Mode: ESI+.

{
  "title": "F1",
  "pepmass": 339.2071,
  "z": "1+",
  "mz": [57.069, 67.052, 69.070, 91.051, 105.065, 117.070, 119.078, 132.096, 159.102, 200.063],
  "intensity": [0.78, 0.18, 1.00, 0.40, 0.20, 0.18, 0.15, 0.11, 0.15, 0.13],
  "assignment": ["C4H9+", "", "C5H9+", "C2H7N2O2+", "C3H9N2O2+", "C9H9+", "", "", "", ""]
}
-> Ion formula probably C21H27N2O2+. This scan alone may not settle the call. (p = 0.73). RT 2.5 min.

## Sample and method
Organism: Antarctic bacteria
MS platform: Agilent QTOF
Medium: CGA
Title: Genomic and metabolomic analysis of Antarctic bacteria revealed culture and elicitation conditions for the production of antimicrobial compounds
Tags: Metabolome, Antarctic, Bacteria
Accession: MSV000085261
